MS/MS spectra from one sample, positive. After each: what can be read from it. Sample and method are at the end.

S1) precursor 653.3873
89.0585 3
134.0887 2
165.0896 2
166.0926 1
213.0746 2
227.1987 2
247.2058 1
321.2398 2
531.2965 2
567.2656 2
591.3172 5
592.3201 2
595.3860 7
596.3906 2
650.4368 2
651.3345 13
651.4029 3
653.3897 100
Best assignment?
Ion formula probably C33H58NaO11+. Another ion of the same compound would help confirm this. Observed at 6.4 min.

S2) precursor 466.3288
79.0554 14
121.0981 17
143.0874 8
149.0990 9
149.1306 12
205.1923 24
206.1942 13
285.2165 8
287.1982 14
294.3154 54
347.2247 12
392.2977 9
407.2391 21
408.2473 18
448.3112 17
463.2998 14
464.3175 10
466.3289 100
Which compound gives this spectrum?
Ion formula probably C23H49NO6P+. Observed at 6.5 min.

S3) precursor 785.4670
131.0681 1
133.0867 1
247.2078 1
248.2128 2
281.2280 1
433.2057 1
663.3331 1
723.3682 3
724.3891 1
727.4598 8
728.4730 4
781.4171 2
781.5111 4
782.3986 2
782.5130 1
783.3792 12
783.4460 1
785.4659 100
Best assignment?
No annotation. Observed at 6.4 min.

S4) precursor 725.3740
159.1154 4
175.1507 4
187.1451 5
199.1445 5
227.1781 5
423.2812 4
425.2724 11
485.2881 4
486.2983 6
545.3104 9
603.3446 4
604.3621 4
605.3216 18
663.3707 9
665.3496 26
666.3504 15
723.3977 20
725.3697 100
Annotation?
Ion formula probably C35H58NaO14+. A better scan would help confirm this. Observed at 6.6 min.

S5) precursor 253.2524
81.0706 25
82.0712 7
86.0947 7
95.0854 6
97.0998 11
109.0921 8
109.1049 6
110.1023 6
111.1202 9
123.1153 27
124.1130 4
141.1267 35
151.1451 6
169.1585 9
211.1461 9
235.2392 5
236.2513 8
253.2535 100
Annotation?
Low-mass fragments fit 95.0854 C7H11+, 81.0706 C6H9+. Observed at 6.6 min.

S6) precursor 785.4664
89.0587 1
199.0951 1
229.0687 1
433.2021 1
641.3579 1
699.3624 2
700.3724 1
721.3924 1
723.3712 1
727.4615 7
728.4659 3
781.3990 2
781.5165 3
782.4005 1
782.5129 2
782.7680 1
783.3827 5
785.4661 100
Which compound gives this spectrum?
Low-mass fragments fit 89.0587 C4H9O2+. Possible markers: 89.0587 (polyethylene glycol unit). Observed at 6.3 min.

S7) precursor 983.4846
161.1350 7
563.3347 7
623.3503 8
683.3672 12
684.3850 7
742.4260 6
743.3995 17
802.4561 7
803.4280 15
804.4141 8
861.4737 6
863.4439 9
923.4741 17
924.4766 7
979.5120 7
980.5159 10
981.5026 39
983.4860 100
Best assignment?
Ion formula probably C47H76NaO20+. A better scan would help confirm this. Observed at 6.6 min.

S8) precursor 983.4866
150.1355 5
465.0903 4
503.3118 4
563.3357 5
564.3441 4
624.3554 4
683.3676 4 C28H59O18+
684.3816 6 C37H57NaO10+•
741.4205 5
743.3932 5
801.4539 4
803.4239 10
804.4283 5
921.4880 5
922.4770 6
923.4545 14 C45H72NaO18+ loss of C2H4O2
981.5021 26
983.4854 100 precursor
Annotation?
The ion is C47H76NaO20+. A better scan would help confirm this. Observed at 6.6 min.

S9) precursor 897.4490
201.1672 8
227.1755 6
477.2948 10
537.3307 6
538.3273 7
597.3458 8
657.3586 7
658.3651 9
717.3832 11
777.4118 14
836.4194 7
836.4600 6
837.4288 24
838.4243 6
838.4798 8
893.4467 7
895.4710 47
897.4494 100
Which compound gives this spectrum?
Ion formula probably C43H70NaO18+. A better scan would help confirm this. Observed at 6.5 min.

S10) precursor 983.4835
119.0875 7
133.1014 6 C10H13+
159.1158 7 C12H15+
173.1394 7
227.1811 7
563.3281 6 C24H51O14+
564.3401 9 C33H49NaO6+•
623.3499 7 C26H55O16+
683.3856 7 C32H59O15+
741.4357 9
743.4070 8 C34H63O17+
803.4261 15
863.4407 12
922.4738 7
923.4631 14
924.4636 12 C45H73NaO18+•
981.5104 37
983.4839 100 precursor
Annotation?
Ion formula probably C47H76NaO20+. A better scan would help confirm this. Observed at 6.6 min.

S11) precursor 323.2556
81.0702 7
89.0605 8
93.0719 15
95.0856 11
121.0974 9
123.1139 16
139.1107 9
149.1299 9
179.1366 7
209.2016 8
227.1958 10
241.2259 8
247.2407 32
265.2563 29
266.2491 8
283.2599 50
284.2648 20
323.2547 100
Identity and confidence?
Low-mass fragments fit 95.0856 C7H11+, 89.0605 C4H9O2+, 81.0702 C6H9+. Possible markers: 89.0605 (polyethylene glycol unit). Observed at 6.5 min.

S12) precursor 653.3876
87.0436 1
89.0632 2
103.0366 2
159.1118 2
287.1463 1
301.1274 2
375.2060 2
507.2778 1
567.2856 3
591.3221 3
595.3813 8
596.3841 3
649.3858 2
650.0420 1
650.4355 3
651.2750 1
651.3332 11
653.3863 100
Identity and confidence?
Ion formula probably C33H58NaO11+. Another ion of the same compound would help confirm this. Observed at 6.4 min.

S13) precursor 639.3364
89.0603 5 C4H9O2+
95.0860 4 C7H11+
147.1159 4 C11H15+
177.1109 4 C8H17O4+
257.2293 6
275.2393 4
283.1703 4 C19H23O2+
399.2516 7 C23H36NaO4+
459.2770 11 C20H43O11+
460.2750 7
519.2966 15 C29H43O8+
520.2922 6
577.3367 7 C30H50NaO9+ loss of CH2O3
579.3132 22 C29H48NaO10+ loss of C2H4O2
580.3170 7
636.6849 4
637.3604 14
639.3338 100 precursor
Which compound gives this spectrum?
Ion formula probably C31H52NaO12+. A better scan would help confirm this. Observed at 6.5 min.

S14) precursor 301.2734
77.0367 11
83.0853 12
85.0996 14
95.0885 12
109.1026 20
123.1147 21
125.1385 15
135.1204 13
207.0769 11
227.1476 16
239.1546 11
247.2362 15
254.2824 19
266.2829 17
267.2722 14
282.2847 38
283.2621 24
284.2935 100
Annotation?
Ion formula probably C18H37O3+. Much of the strong signal is not assigned to this ion. Observed at 6.5 min.

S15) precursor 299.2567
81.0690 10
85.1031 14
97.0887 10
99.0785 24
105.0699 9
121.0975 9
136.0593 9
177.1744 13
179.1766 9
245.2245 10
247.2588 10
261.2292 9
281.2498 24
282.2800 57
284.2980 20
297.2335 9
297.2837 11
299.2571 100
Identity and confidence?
The ion is C18H35O3+. A better scan would help confirm this. Much of the strong signal is not assigned to this ion. Observed at 6.5 min.

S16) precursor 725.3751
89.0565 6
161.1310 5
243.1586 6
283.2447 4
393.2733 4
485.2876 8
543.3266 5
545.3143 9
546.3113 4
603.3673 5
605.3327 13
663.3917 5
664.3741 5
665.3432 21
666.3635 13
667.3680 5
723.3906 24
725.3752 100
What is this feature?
Ion formula probably C35H58NaO14+. A better scan would help confirm this. Observed at 6.5 min.

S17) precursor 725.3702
89.0602 5 C4H9O2+
133.1004 5 C10H13+
171.1174 6 C13H15+
283.2405 5
343.2633 7 C23H35O2+
344.2701 4 C23H36O2+•
365.2400 4
425.2610 7
485.2861 15 C27H42NaO6+
538.2792 5 C28H42O10+•
545.3170 10 C24H49O13+
605.3307 18
606.3317 5
665.3523 20
666.3508 10
723.3925 25
723.4874 6
725.3735 100 precursor
What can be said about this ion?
Ion formula probably C35H58NaO14+. A better scan would help confirm this. Observed at 6.5 min.

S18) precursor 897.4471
129.0694 4 C10H9+
173.1360 5
335.2769 6 C18H39O5+
537.3250 5
597.3436 9
657.3588 8 C35H54NaO10+
715.4155 5
717.3853 10
718.4030 4
777.4276 5
778.4089 5
835.4580 7
837.4272 22
838.4324 13
894.5894 5
895.4648 36
895.5626 5
897.4467 100 precursor
Which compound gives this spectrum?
Ion formula probably C43H70NaO18+. A better scan would help confirm this. Observed at 6.5 min.

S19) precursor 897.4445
477.3037 4
537.3156 7 C31H46NaO6+
597.3438 7
598.3417 8
655.3831 9
657.3639 14
658.3707 4 C35H55NaO10+•
715.4046 4
717.3922 5
718.3914 5 C37H59NaO12+•
775.4205 5
777.4050 8
778.4005 4 C37H62O17+•
837.4179 21 C41H66NaO16+ loss of C2H4O2
838.4255 5 C41H67NaO16+•
894.4769 4
895.4683 33
897.4484 100 precursor
What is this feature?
Ion formula probably C43H70NaO18+. A better scan would help confirm this. Observed at 6.5 min.

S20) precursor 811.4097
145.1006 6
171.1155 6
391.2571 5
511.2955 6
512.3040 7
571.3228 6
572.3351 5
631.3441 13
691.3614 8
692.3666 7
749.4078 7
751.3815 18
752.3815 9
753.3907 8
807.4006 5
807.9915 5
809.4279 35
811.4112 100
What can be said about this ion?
Ion formula probably C39H64NaO16+. A better scan would help confirm this. Observed at 6.5 min.

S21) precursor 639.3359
89.0596 4 C4H9O2+
133.0911 5
135.1166 6 C10H15+
149.1327 4 C11H17+
177.1097 5
187.1503 5
257.2265 10 C19H29+
339.2354 5 C16H35O7+
363.1798 6 C20H27O6+
399.2523 5
459.2722 11 C25H40NaO6+
519.2911 9
520.2928 7
578.3213 5
579.3150 27
580.3213 5
637.3507 15
639.3336 100 precursor
What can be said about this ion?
Ion formula probably C31H52NaO12+. A better scan would help confirm this. Observed at 6.5 min.

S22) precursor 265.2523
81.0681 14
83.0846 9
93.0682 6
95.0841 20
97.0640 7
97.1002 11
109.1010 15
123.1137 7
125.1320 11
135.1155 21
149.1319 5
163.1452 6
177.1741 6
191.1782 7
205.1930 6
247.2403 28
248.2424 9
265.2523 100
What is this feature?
The ion is C18H33O+. A better scan would help confirm this. Observed at 6.5 min.

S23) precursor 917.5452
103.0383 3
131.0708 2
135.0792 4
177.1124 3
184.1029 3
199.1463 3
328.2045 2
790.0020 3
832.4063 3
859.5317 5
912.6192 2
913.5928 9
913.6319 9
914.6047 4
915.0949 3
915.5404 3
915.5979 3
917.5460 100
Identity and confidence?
Low-mass fragments fit 131.0708 C6H11O3+, 103.0383 C4H7O3+. Observed at 6.3 min.

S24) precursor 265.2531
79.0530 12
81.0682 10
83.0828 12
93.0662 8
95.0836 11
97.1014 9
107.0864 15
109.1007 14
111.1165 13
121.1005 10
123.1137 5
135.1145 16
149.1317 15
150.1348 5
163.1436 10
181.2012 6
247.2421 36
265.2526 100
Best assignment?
The ion is C18H33O+. Observed at 6.4 min.

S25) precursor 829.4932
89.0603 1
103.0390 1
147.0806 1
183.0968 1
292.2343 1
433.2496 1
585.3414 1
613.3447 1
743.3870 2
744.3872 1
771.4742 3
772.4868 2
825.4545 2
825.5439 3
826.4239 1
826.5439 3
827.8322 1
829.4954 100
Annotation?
Low-mass fragments fit 103.0390 C4H7O3+, 89.0603 C4H9O2+. Possible markers: 89.0603 (polyethylene glycol unit). Observed at 6.3 min.

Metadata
Source: Homo sapiens
MS platform: maXis impact HD
Run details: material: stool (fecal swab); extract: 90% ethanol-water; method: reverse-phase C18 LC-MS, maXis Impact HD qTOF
Project: American Gut Phase 1 - Metabolomics
Tags: human, stool, fecal, metabolome
